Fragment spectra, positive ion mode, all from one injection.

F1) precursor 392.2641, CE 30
57.0698 8 C4H9+
71.0856 16 C5H11+
88.1118 15 C5H14N+
97.0650 7 C6H9O+
99.0446 7 C5H7O2+
113.0593 7 C6H9O2+
149.0233 100 C8H5O3+
150.0265 40
167.0339 11 C8H7O4+
318.2493 5
Result: Tentative composition C19H38NO7+. This ion alone may not settle the call. The spectrum may be mixed. Elutes at 6.4 min.

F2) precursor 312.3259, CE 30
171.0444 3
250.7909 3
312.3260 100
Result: Tentative composition C20H42NO+. A better scan would help confirm this. Elutes at 6.4 min.

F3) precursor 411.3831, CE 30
83.0853 95 C6H11+
95.0847 100 C7H11+
195.0315 80
359.7308 82
Result: Tentative composition C26H51O3+. Elutes at 6.4 min.

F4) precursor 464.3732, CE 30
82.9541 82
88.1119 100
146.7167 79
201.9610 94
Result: Tentative composition C28H50NO4+. Some main peaks are unassigned, so the spectrum may be mixed. The spectrum may be mixed. Elutes at 6.4 min.

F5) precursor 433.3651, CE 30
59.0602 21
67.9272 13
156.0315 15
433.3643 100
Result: Tentative composition C26H50NaO3+. This ion alone may not settle the call. Elutes at 6.4 min.

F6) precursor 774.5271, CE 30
86.0847 5
95.9845 5
119.1566 6
184.0731 100 C5H15NO4P+
293.2107 25 C18H29O3+
437.9265 6
479.5538 6 C34H71+
519.0754 5
599.5019 10 C39H67O4+
633.5115 29
Result: Tentative composition C41H77NO10P+. A better scan would help confirm this. Elutes at 6.5 min.

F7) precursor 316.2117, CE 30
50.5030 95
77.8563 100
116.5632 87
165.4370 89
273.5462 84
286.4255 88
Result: Ion formula C16H30NO5+; adduct and structure open. A better scan would help confirm this. Some main peaks are unassigned, so the spectrum may be mixed. Elutes at 6.5 min.

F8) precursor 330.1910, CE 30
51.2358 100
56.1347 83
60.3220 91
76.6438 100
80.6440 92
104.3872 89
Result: Tentative composition C16H28NO6+. A better scan would help confirm this. Some main peaks are unassigned, so the spectrum may be mixed. The spectrum may be mixed. Elutes at 6.5 min.

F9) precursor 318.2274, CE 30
97.0642 80 C6H9O+
99.0439 100 C5H7O2+
115.0751 70 C6H11O2+
118.0850 48
123.8707 42
157.0863 50 C8H13O3+
228.9912 42
Result: Tentative composition C16H32NO5+. A better scan would help confirm this. The spectrum may be mixed. Elutes at 6.5 min.

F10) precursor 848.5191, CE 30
146.9816 41 C2H5NaO4P+
184.0732 6
487.2223 5
643.4718 5 C43H63O4+
665.4536 100
666.4574 10
789.4455 17 C45H67NaO8P+ loss of C3H9N
848.5184 8 C48H76NNaO8P+ precursor
Result: Probably PC 40:10, C48H76NO8P, as [M+Na]+. Elutes at 6.5 min.

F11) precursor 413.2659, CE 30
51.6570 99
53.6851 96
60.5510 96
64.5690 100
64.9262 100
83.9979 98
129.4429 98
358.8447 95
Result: Ion formula C24H38NaO4+; adduct and structure open. A better scan would help confirm this. Some main peaks are unassigned, so the spectrum may be mixed. Elutes at 6.5 min.

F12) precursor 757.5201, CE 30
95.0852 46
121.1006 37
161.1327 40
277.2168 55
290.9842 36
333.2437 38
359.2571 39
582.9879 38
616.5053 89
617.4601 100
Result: Ion formula C41H75NO9P+; adduct and structure open. Class: Glycerophospholipids. The selected precursor is its M+1 isotope peak. Elutes at 6.5 min.

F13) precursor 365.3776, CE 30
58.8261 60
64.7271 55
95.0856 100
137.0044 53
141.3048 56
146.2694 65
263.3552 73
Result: Ion formula C25H49O+; adduct and structure open. This ion alone may not settle the call. Some main peaks are unassigned, so the spectrum may be mixed. Elutes at 6.5 min.

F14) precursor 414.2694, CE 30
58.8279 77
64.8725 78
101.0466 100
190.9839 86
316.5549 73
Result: Tentative composition C24H38NaO4+. The selected precursor is its M+1 isotope peak. Elutes at 6.5 min.

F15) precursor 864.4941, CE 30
110.0848 8
125.0005 7
162.9553 44 C2H5KO4P+
184.0734 100
390.9183 10
428.9774 6
805.4212 28
Result: Probably PC 40:10, C48H76NO8P, as [M+K]+. This ion alone may not settle the call. Elutes at 6.5 min.

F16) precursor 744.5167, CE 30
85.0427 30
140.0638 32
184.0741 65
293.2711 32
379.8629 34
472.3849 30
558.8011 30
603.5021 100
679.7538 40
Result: Tentative composition C40H75NO9P+. This ion alone may not settle the call. Elutes at 6.5 min.

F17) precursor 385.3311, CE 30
71.0855 26 C5H11+
94.0129 29
97.1012 32 C7H13+
101.9120 29
109.0649 56 C7H9O+
143.0708 100 C7H11O3+
181.1494 29
Result: Tentative composition C23H45O4+. A better scan would help confirm this. Elutes at 6.5 min.
Structure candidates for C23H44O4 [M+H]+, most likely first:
diethyl 2-hexadecylpropanedioate, CCCCCCCCCCCCCCCCC(C(=O)OCC)C(=O)OCC (0.07)
dioctyl 3-ethylpentanedioate, CCCCCCCCOC(=O)CC(CC)CC(=O)OCCCCCCCC (0.04)
3-heptadecanoyloxyhexanoic acid, CCCCCCCCCCCCCCCCC(=O)OC(CCC)CC(=O)O (0.03)
none of these (0.86)

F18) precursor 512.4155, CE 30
89.0597 99 C4H9O2+
96.1083 85
133.0856 100 C6H13O3+
248.9311 72
Result: [M+NH4]+ of C26H54O8; a weak lead is Dodecylheptaglycol, CCCCCCCCCCCCOCCOCCOCCOCCOCCOCCOCCO or something close to it. Elutes at 6.6 min.
Structure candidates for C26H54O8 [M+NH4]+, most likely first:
Dodecylheptaglycol, CCCCCCCCCCCCOCCOCCOCCOCCOCCOCCOCCO (0.37)
CCCCCCOCCOCCOCCOCCOCCOCCOCCOCCCCCC (0.08)
CCCCCCCOCCOCCOCCOCCOCCOCCOCCOCCCCC (0.06)
none of these (0.49)

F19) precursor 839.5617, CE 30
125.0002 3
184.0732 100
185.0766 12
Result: Ion formula C46H81NO10P+; adduct and structure open. The selected precursor is its M+1 isotope peak. Elutes at 6.6 min.

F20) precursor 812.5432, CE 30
86.0961 4 C5H12N+
184.0732 100 C5H15NO4P+
234.9318 3
235.7623 4
411.4426 4
480.5087 3
Result: [M+H]+ of C44H78NO10P; a weak lead is CCCCCC=CCC1OC1CCCCCCCC(=O)OCC(COP(=O)([O-])OCC[N+](C)(C)C)OC(=O)CCCCCCCCc1oc(CCC)c(C)c1C or something close to it. Elutes at 6.6 min.

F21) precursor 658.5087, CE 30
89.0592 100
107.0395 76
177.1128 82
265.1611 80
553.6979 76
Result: Tentative composition C33H72NO11+. A better scan would help confirm this. Elutes at 6.6 min.

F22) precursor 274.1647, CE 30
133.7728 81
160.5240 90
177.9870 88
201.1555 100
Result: Ion formula C13H24NO5+; adduct and structure open. A better scan would help confirm this. Some main peaks are unassigned, so the spectrum may be mixed. Elutes at 6.6 min.

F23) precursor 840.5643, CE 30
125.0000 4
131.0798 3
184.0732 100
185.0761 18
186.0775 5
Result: Ion formula C46H81NO10P+; adduct and structure open. The selected precursor is its M+2 isotope peak. Elutes at 6.6 min.

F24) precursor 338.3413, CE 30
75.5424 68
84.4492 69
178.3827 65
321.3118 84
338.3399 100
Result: Ion formula C22H44NO+; adduct and structure open. A better scan would help confirm this. Some main peaks are unassigned, so the spectrum may be mixed. Elutes at 6.6 min.

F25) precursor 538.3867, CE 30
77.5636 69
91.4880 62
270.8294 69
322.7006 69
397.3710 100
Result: Tentative composition C27H57NO7P+. Some main peaks are unassigned, so the spectrum may be mixed. Elutes at 6.6 min.

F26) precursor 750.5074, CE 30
177.1085 10
184.0731 100 C5H15NO4P+
296.1019 9
375.5269 10
Result: Tentative composition C42H73NO8P+. Elutes at 6.6 min.

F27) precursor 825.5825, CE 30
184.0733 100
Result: Probably PC 38:5;O, C46H82NO9P, as [M+H]+. The selected precursor is its M+1 isotope peak. Elutes at 6.6 min.

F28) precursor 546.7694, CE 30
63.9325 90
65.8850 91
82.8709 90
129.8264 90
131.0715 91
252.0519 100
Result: Likely inorganic or metal-containing ion. Elutes at 6.6 min.

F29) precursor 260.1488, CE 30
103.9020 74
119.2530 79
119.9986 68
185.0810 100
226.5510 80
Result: Tentative composition C12H22NO5+. Some main peaks are unassigned, so the spectrum may be mixed. Elutes at 6.6 min.

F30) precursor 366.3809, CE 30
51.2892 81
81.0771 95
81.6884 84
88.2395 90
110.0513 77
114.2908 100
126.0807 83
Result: Tentative composition C25H49O+. The selected precursor is its M+1 isotope peak. Elutes at 6.6 min.

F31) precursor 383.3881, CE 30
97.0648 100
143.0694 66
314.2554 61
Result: Tentative composition C25H51O2+. Some main peaks are unassigned, so the spectrum may be mixed. Elutes at 6.6 min.

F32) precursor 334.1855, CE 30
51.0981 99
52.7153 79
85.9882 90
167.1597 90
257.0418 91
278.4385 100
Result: Tentative composition C15H28NO7+. A better scan would help confirm this. Some main peaks are unassigned, so the spectrum may be mixed. Elutes at 6.6 min.

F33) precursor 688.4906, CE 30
89.0520 5
113.6170 5
182.3308 4
184.0731 100 C5H15NO4P+
223.1910 5
Result: Tentative composition C37H71NO8P+. Elutes at 6.6 min.

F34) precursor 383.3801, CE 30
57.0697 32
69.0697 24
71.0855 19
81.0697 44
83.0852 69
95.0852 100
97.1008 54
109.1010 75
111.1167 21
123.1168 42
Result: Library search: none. No formula scored well. By mass alone: 123.1168 C9H15+, 111.1167 C8H15+, 109.1010 C8H13+, 97.1008 C7H13+, 95.0852 C7H11+, 83.0852 C6H11+, 81.0697 C6H9+, 71.0855 C5H11+, 69.0697 C5H9+, 57.0697 C4H9+. Elutes at 6.6 min.

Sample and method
Sample origin: Caenorhabditis elegans
Instrument: Thermo Orbitrap ID-X Tribrid
Material: whole worms (day 1 adults)
Method: positive mode lipidomics, C18
Medium: NGM plates with OP50, 51 mM NaCl
Time: day 1 adult
Genotype: wild type
Run details: sample source: C.Elegans tissue
Title: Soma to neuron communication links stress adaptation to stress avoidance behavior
